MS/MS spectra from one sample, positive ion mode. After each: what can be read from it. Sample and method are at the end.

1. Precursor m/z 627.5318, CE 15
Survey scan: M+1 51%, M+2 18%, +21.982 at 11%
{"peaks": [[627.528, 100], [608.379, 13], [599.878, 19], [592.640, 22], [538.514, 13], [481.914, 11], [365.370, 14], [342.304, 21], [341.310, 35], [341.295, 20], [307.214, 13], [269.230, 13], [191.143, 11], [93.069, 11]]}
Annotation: Ion formula probably C41H71O4+. A better scan would help confirm this. Some main peaks are unassigned, so the spectrum may be mixed. Eluted at 11.4 min.

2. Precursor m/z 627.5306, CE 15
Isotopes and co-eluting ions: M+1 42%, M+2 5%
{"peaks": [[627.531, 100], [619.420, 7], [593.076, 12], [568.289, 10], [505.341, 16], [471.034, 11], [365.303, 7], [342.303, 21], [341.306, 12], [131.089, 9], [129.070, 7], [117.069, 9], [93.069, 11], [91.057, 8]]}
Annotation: Ion formula probably C41H71O4+. A better scan would help confirm this. Eluted at 11.6 min.

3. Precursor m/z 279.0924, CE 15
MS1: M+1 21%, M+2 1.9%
{"peaks": [[279.091, 57, "C18H16OP+ precursor"], [252.133, 5], [245.093, 5], [241.094, 3], [202.046, 6], [201.046, 100, "C12H10OP+ (loss of C6H6)"], [173.051, 23], [171.088, 5], [171.042, 10], [171.034, 7], [149.026, 5], [128.117, 3], [122.999, 5, "C6H4OP+"], [77.039, 9]]}
Annotation: Tentatively Triphenylphosphine oxide, O=P(c1ccccc1)(c1ccccc1)c1ccccc1 (C18H15OP, [M+H]+). Likely class: Benzene and substituted derivatives. Eluted at 11.5 min.
Candidates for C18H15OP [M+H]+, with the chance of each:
68% Triphenylphosphine oxide, O=P(c1ccccc1)(c1ccccc1)c1ccccc1
32% something else

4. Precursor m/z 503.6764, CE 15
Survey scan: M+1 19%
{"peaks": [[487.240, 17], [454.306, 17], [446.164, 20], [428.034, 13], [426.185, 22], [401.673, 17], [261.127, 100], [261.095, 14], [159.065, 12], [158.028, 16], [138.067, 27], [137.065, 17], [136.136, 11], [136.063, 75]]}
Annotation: No formula scored well. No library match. Eluted at 11.6 min.

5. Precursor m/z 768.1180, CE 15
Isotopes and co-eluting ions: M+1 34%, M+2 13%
{"peaks": [[768.124, 29, "C21H37N7O16P3S+ precursor"], [768.107, 21], [683.825, 14], [578.523, 8], [428.031, 23], [263.120, 6], [262.132, 28], [261.125, 100], [243.116, 8], [160.060, 7], [136.062, 12], [115.039, 8, "C5H7O3+"], [99.057, 7], [88.024, 8]]}
Annotation: Likely Coenzyme a, CC(C)(COP(=O)(O)OP(=O)(O)OCC1OC(n2cnc3c(N)ncnc32)C(O)C1OP(=O)(O)O)C(O)C(=O)NCCC(=O)NCCS (C21H36N7O16P3S, [M+H]+). Likely class: Purine nucleotides. Eluted at 11.6 min.
Candidates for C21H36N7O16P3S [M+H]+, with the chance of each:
78% Coenzyme a, CC(C)(COP(=O)(O)OP(=O)(O)OCC1OC(n2cnc3c(N)ncnc32)C(O)C1OP(=O)(O)O)C(O)C(=O)NCCC(=O)NCCS
9% CC(C)(COP(=O)(O)OP(=O)(O)OCC1OC(n2cnc3c(N)ncnc32)C(OP(=O)(O)O)C1O)C(O)C(=O)NCCC(=O)NCCS
3% CC(C)(CC(O)C(=O)NCCC(=O)NCCS)OP(=O)(O)OP(=O)(O)OCC1OC(n2cnc3c(N)ncnc32)C(O)C1OP(=O)(O)O
10% something else

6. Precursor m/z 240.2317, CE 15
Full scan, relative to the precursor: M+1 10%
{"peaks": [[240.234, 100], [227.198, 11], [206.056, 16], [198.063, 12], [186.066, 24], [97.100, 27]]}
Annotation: Ion formula probably C15H30NO+. Eluted at 11.5 min.

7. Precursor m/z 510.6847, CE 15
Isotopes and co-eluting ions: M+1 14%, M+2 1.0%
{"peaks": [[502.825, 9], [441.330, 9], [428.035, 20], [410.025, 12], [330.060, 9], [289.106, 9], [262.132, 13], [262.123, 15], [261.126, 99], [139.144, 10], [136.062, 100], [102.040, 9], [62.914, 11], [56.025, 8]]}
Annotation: No formula scored well. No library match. Eluted at 11.6 min.

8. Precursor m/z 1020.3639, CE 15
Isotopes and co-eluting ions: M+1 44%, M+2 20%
{"peaks": [[1020.364, 55, "C38H69N7O17P3S+ precursor"], [515.375, 6], [514.371, 30], [513.370, 100], [429.037, 3], [428.036, 24], [411.302, 6], [330.060, 3], [261.126, 4], [159.059, 5, "C6H11N2OS+"], [136.061, 7]]}
Annotation: Tentatively 2-methylhexadecanoyl-CoA, CCCCCCCCCCCCCCC(C)C(=O)SCCNC(=O)CCNC(=O)C(O)C(C)(C)COP(=O)(O)OP(=O)(O)OCC1OC(n2cnc3c(N)ncnc32)C(O)C1OP(=O)(O)O or a related isomer (C38H68N7O17P3S, [M+H]+). Likely class: Fatty Acyls. Eluted at 11.6 min.

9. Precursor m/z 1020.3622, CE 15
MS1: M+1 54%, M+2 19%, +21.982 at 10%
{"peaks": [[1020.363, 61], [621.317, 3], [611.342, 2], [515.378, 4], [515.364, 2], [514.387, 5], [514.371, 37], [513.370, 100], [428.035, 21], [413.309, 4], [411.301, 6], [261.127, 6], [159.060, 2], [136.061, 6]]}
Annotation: Tentatively 2-methylhexadecanoyl-CoA, CCCCCCCCCCCCCCC(C)C(=O)SCCNC(=O)CCNC(=O)C(O)C(C)(C)COP(=O)(O)OP(=O)(O)OCC1OC(n2cnc3c(N)ncnc32)C(O)C1OP(=O)(O)O or a related isomer (C38H68N7O17P3S, [M+H]+). Likely class: Fatty Acyls. Eluted at 11.6 min.

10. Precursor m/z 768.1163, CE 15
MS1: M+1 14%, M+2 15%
{"peaks": [[768.122, 9, "C21H37N7O16P3S+ precursor"], [515.410, 7], [429.022, 9], [428.939, 7], [428.039, 15], [427.201, 9], [263.123, 14], [261.128, 100], [261.121, 56], [184.097, 10], [138.150, 9], [136.061, 34], [88.020, 10, "C3H6NS+"], [72.044, 7, "C3H6NO+"]]}
Annotation: Likely Coenzyme a, CC(C)(COP(=O)(O)OP(=O)(O)OCC1OC(n2cnc3c(N)ncnc32)C(O)C1OP(=O)(O)O)C(O)C(=O)NCCC(=O)NCCS (C21H36N7O16P3S, [M+H]+). Likely class: Purine nucleotides. Eluted at 11.4 min.
Candidates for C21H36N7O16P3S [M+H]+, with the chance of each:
80% Coenzyme a, CC(C)(COP(=O)(O)OP(=O)(O)OCC1OC(n2cnc3c(N)ncnc32)C(O)C1OP(=O)(O)O)C(O)C(=O)NCCC(=O)NCCS
8% CC(C)(COP(=O)(O)OP(=O)(O)OCC1OC(n2cnc3c(N)ncnc32)C(OP(=O)(O)O)C1O)C(O)C(=O)NCCC(=O)NCCS
4% CC(C)(CC(O)C(=O)NCCC(=O)NCCS)OP(=O)(O)OP(=O)(O)OCC1OC(n2cnc3c(N)ncnc32)C(O)C1OP(=O)(O)O
8% something else

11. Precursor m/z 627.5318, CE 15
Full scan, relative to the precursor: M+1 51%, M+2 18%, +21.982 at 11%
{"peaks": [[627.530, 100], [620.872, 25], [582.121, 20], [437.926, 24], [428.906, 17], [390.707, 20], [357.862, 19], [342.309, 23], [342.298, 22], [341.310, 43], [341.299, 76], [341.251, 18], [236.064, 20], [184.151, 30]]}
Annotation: Ion formula probably C41H71O4+. A better scan would help confirm this. Some main peaks are unassigned, so the spectrum may be mixed. Eluted at 11.4 min.

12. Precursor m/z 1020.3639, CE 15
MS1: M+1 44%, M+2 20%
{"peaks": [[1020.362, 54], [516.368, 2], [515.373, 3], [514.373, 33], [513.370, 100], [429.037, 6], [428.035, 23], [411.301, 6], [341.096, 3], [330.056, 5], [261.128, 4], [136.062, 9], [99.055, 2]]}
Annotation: Tentatively 2-methylhexadecanoyl-CoA, CCCCCCCCCCCCCCC(C)C(=O)SCCNC(=O)CCNC(=O)C(O)C(C)(C)COP(=O)(O)OP(=O)(O)OCC1OC(n2cnc3c(N)ncnc32)C(O)C1OP(=O)(O)O or a related isomer (C38H68N7O17P3S, [M+H]+). Likely class: Fatty Acyls. Eluted at 11.6 min.

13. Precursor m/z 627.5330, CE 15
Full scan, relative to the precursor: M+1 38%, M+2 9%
{"peaks": [[627.530, 100, "C41H71O4+ precursor"], [592.344, 7], [405.278, 11], [356.163, 7], [343.268, 7], [341.302, 63, "C21H41O3+"], [267.267, 6, "C18H35O+"], [216.136, 10], [213.157, 10], [166.157, 6], [123.078, 7, "C8H11O+"], [95.086, 9, "C7H11+"], [91.057, 9], [81.069, 7, "C6H9+"]]}
Annotation: Ion formula probably C41H71O4+. Eluted at 11.5 min.

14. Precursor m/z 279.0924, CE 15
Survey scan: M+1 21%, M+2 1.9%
{"peaks": [[279.094, 46, "C18H16OP+ precursor"], [218.187, 5], [217.869, 5], [201.046, 100, "C12H10OP+ (loss of C6H6)"], [183.031, 7], [177.090, 7], [173.050, 20], [171.038, 8], [164.092, 5], [153.068, 4], [152.061, 4], [144.054, 4], [133.020, 8], [91.053, 4]]}
Annotation: Tentatively Triphenylphosphine oxide, O=P(c1ccccc1)(c1ccccc1)c1ccccc1 (C18H15OP, [M+H]+). Likely class: Benzene and substituted derivatives. Eluted at 11.5 min.
Candidates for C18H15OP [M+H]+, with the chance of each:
62% Triphenylphosphine oxide, O=P(c1ccccc1)(c1ccccc1)c1ccccc1
4% 2-diphenylphosphanylphenol, Oc1ccccc1P(c1ccccc1)c1ccccc1
34% something else

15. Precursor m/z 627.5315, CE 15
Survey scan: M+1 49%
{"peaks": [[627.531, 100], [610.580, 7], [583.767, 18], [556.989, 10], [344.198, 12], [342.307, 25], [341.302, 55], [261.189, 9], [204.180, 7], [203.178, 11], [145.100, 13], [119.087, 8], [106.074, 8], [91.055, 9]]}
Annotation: Ion formula probably C41H71O4+. A better scan would help confirm this. Eluted at 11.6 min.

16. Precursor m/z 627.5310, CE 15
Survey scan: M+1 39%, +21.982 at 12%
{"peaks": [[627.533, 100, "C41H71O4+ precursor"], [343.260, 10, "C23H35O2+"], [342.312, 16], [341.302, 71, "C21H41O3+"], [340.290, 9], [339.233, 9, "C23H31O2+"], [285.259, 8, "C21H33+"], [227.185, 9], [203.178, 13, "C15H23+"], [189.163, 15, "C14H21+"], [163.098, 12], [147.107, 8], [121.103, 8], [109.101, 15, "C8H13+"]]}
Annotation: Ion formula probably C41H71O4+. A better scan would help confirm this. Eluted at 11.6 min.

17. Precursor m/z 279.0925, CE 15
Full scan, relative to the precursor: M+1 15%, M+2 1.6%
{"peaks": [[279.092, 78, "C18H16OP+ precursor"], [263.747, 6], [201.046, 100, "C12H10OP+ (loss of C6H6)"], [184.039, 4], [183.040, 12], [179.122, 7], [173.053, 5], [171.036, 9], [167.083, 6], [154.072, 5], [142.073, 5], [129.067, 6], [109.100, 10], [77.037, 5]]}
Annotation: Tentatively Triphenylphosphine oxide, O=P(c1ccccc1)(c1ccccc1)c1ccccc1 (C18H15OP, [M+H]+). Likely class: Benzene and substituted derivatives. Eluted at 11.5 min.
Candidates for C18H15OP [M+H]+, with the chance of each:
62% Triphenylphosphine oxide, O=P(c1ccccc1)(c1ccccc1)c1ccccc1
38% something else

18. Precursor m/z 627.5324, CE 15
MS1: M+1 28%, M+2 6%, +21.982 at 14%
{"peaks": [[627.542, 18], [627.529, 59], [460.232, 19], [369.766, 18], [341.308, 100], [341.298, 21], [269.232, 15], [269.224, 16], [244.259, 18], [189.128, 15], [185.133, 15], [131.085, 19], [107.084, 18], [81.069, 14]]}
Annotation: Ion formula probably C41H71O4+. Eluted at 11.5 min.

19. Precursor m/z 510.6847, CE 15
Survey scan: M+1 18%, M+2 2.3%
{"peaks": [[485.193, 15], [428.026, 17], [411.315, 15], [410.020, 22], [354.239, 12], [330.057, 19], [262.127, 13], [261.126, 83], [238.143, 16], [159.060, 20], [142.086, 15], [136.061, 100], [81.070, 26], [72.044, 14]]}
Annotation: No formula scored well. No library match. Eluted at 11.5 min.

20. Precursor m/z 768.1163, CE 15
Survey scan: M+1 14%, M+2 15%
{"peaks": [[768.116, 25, "C21H37N7O16P3S+ precursor"], [682.507, 7], [634.353, 5], [464.019, 7], [428.036, 12], [410.026, 10], [410.018, 7], [341.095, 5], [262.134, 28], [261.127, 100], [243.115, 8], [159.058, 11, "C6H11N2OS+"], [136.062, 17], [85.065, 5, "C5H9O+"]]}
Annotation: Likely Coenzyme a, CC(C)(COP(=O)(O)OP(=O)(O)OCC1OC(n2cnc3c(N)ncnc32)C(O)C1OP(=O)(O)O)C(O)C(=O)NCCC(=O)NCCS (C21H36N7O16P3S, [M+H]+). Likely class: Purine nucleotides. Eluted at 11.4 min.
Candidates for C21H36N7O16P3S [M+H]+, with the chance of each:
78% Coenzyme a, CC(C)(COP(=O)(O)OP(=O)(O)OCC1OC(n2cnc3c(N)ncnc32)C(O)C1OP(=O)(O)O)C(O)C(=O)NCCC(=O)NCCS
5% CC(C)(COP(=O)(O)OP(=O)(O)OCC1OC(n2cnc3c(N)ncnc32)C(OP(=O)(O)O)C1O)C(O)C(=O)NCCC(=O)NCCS
4% CC(C)(CC(O)C(=O)NCCC(=O)NCCS)OP(=O)(O)OP(=O)(O)OCC1OC(n2cnc3c(N)ncnc32)C(O)C1OP(=O)(O)O
13% something else

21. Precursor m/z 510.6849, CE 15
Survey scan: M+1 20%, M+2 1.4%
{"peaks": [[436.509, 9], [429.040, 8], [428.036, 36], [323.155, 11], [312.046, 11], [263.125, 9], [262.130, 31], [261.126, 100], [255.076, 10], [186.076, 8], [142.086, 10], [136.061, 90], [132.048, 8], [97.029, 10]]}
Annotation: No formula scored well. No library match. Eluted at 11.5 min.

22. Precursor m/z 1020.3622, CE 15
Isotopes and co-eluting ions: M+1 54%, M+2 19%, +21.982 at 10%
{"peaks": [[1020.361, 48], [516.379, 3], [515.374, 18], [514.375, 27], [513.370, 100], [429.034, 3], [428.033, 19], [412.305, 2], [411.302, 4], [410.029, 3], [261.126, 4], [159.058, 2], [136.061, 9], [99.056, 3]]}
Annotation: Tentatively 2-methylhexadecanoyl-CoA, CCCCCCCCCCCCCCC(C)C(=O)SCCNC(=O)CCNC(=O)C(O)C(C)(C)COP(=O)(O)OP(=O)(O)OCC1OC(n2cnc3c(N)ncnc32)C(O)C1OP(=O)(O)O or a related isomer (C38H68N7O17P3S, [M+H]+). Likely class: Fatty Acyls. Eluted at 11.5 min.

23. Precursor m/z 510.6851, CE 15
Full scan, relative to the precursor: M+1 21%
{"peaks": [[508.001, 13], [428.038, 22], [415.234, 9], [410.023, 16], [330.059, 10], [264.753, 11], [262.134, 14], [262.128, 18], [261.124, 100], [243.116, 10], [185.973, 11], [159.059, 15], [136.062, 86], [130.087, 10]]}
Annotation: No formula scored well. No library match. Eluted at 11.6 min.

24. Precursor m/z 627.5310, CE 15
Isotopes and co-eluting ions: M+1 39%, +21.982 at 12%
{"peaks": [[627.528, 100, "C41H71O4+ precursor"], [512.131, 6], [508.502, 7], [490.314, 7], [473.305, 6], [399.360, 9, "C28H47O+"], [396.252, 6], [343.252, 5], [342.309, 12], [341.303, 43, "C21H41O3+"], [227.181, 5, "C17H23+"], [201.979, 8], [159.116, 6, "C12H15+"], [130.075, 5]]}
Annotation: Ion formula probably C41H71O4+. A better scan would help confirm this. Eluted at 11.6 min.

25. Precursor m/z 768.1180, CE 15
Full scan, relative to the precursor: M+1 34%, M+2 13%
{"peaks": [[768.121, 12, "C21H37N7O16P3S+ precursor"], [508.005, 6], [507.191, 7], [495.481, 4], [495.192, 4], [428.033, 19], [410.022, 4], [263.134, 4], [263.125, 5], [261.126, 100], [159.056, 6], [136.062, 17], [132.046, 4], [88.021, 6, "C3H6NS+"]]}
Annotation: C21H37N7O16P3S+; most likely C21H36N7O16P3S as [M+H]+. No structure assigned. Likely class: Purine nucleotides. Eluted at 11.6 min.
Candidates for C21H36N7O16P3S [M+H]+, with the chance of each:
30% Coenzyme a, CC(C)(COP(=O)(O)OP(=O)(O)OCC1OC(n2cnc3c(N)ncnc32)C(O)C1OP(=O)(O)O)C(O)C(=O)NCCC(=O)NCCS
70% something else

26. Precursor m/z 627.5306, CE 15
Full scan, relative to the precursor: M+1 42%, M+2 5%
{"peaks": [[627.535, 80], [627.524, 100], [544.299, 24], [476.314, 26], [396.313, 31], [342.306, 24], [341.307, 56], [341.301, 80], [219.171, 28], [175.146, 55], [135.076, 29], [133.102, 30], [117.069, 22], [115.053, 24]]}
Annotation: Ion formula probably C41H71O4+. A better scan would help confirm this. Eluted at 11.6 min.

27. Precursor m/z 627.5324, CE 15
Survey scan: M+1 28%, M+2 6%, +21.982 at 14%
{"peaks": [[627.533, 100, "C41H71O4+ precursor"], [438.322, 9], [422.332, 9], [385.270, 6, "C25H37O3+"], [381.237, 6], [371.157, 9], [342.308, 18], [341.307, 36, "C21H41O3+"], [339.289, 6, "C21H39O3+"], [287.194, 9], [283.259, 10, "C18H35O2+"], [165.162, 10, "C12H21+"], [145.098, 7], [105.069, 14, "C8H9+"]]}
Annotation: Ion formula probably C41H71O4+. Eluted at 11.5 min.

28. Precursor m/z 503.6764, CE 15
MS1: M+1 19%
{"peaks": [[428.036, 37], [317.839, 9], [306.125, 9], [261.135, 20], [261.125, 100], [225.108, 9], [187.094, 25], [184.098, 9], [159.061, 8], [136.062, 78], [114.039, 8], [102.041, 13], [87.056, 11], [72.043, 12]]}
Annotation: No formula scored well. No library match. Eluted at 11.5 min.

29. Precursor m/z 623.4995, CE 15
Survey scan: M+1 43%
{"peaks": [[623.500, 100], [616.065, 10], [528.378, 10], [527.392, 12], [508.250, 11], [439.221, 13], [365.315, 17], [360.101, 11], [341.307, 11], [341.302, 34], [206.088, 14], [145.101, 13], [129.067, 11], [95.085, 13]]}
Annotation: Tentative formulas, best first: C36H67N2O6+ 0.10. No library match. Eluted at 11.5 min.

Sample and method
Instrument: Waters SYNAPT G2-S
